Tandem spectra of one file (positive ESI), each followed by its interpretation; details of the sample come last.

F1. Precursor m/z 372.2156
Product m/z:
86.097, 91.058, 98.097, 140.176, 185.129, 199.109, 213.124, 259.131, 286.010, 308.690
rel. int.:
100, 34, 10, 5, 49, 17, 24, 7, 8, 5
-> By mass alone: 98.097 C6H12N+, 86.097 C5H12N+. Possible markers: 86.097 (leucine or isoleucine immonium). No formula scored well. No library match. RT 20.8 min.

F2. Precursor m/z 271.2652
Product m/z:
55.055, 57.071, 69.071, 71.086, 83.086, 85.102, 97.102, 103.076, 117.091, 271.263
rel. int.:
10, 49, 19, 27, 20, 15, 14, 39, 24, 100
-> By mass alone: 97.102 C7H13+, 85.102 C6H13+, 83.086 C6H11+, 71.086 C5H11+, 69.071 C5H9+, 57.071 C4H9+, 55.055 C4H7+. No formula scored well. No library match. RT 20.8 min.

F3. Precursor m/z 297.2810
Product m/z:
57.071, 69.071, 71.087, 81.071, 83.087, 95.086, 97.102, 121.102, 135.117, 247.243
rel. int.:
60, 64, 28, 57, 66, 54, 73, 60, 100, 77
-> By mass alone: 97.102 C7H13+, 95.086 C7H11+, 83.087 C6H11+, 81.071 C6H9+, 71.087 C5H11+, 69.071 C5H9+, 57.071 C4H9+. No formula scored well. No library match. RT 20.8 min.

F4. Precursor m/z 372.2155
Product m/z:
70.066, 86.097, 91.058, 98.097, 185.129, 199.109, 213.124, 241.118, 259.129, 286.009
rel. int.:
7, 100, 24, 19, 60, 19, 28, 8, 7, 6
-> By mass alone: 98.097 C6H12N+, 86.097 C5H12N+, 70.066 C4H8N+. Possible markers: 86.097 (leucine or isoleucine immonium). No formula scored well. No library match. RT 20.8 min.

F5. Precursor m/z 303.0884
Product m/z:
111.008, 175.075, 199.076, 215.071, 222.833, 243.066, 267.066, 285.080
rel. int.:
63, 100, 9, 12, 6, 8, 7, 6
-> No formula scored well. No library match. RT 20.8 min.

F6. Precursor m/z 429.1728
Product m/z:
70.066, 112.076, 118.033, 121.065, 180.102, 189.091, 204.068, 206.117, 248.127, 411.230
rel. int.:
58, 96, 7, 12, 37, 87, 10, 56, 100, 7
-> By mass alone: 70.066 C4H8N+. Possible markers: 70.066 (proline immonium). No formula scored well. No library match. RT 20.8 min.

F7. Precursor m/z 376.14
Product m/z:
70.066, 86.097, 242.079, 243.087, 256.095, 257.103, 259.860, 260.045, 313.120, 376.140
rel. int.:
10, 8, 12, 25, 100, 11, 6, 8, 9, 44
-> By mass alone: 86.097 C5H12N+, 70.066 C4H8N+. No formula scored well. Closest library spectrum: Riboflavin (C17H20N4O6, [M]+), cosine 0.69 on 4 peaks; too weak to name it. RT 20.8 min.

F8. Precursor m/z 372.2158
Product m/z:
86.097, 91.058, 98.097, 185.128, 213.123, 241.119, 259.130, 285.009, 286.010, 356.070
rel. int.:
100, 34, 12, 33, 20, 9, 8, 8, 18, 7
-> By mass alone: 98.097 C6H12N+, 86.097 C5H12N+. Possible markers: 86.097 (leucine or isoleucine immonium). No formula scored well. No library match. RT 20.8 min.

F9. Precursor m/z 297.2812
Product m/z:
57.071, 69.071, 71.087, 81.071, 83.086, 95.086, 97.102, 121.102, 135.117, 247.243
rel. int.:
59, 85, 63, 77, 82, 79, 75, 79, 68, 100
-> By mass alone: 97.102 C7H13+, 95.086 C7H11+, 83.086 C6H11+, 81.071 C6H9+, 71.087 C5H11+, 69.071 C5H9+, 57.071 C4H9+. No formula scored well. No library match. RT 20.8 min.

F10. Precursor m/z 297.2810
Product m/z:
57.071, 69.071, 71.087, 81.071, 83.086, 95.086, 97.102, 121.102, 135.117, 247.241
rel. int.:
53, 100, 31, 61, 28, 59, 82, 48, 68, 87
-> By mass alone: 97.102 C7H13+, 95.086 C7H11+, 83.086 C6H11+, 81.071 C6H9+, 71.087 C5H11+, 69.071 C5H9+, 57.071 C4H9+. No formula scored well. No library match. RT 20.9 min.

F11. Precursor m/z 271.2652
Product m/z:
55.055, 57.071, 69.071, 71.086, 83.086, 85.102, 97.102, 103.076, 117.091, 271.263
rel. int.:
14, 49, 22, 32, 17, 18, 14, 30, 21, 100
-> By mass alone: 97.102 C7H13+, 85.102 C6H13+, 83.086 C6H11+, 71.086 C5H11+, 69.071 C5H9+, 57.071 C4H9+, 55.055 C4H7+. No formula scored well. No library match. RT 20.9 min.

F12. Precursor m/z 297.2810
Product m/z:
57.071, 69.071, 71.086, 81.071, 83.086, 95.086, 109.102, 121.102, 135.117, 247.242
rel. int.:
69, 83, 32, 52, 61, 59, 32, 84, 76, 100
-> By mass alone: 109.102 C8H13+, 95.086 C7H11+, 83.086 C6H11+, 81.071 C6H9+, 71.086 C5H11+, 69.071 C5H9+, 57.071 C4H9+. No formula scored well. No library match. RT 20.9 min.

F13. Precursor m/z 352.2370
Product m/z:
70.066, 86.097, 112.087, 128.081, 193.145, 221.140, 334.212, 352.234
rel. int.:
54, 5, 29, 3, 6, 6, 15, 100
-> By mass alone: 86.097 C5H12N+, 70.066 C4H8N+. Possible markers: 70.066 (proline immonium). No formula scored well. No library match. RT 20.9 min.

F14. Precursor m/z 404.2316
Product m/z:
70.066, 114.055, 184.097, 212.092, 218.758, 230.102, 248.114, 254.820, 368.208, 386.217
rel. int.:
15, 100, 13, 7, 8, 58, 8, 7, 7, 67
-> By mass alone: 114.055 C5H8NO2+, 70.066 C4H8N+. No formula scored well. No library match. RT 20.9 min.

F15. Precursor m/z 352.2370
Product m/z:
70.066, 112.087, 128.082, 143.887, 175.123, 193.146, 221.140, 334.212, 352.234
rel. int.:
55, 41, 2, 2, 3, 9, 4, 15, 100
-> By mass alone: 70.066 C4H8N+. Possible markers: 70.066 (proline immonium). No formula scored well. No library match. RT 20.9 min.

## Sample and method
Organism or sample type: Streptomyces coelicolor
MS platform: Diones UltiMate 3000
Preparation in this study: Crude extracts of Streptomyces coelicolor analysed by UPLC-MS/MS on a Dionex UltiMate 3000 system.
Project: Streptomyces data August 2019
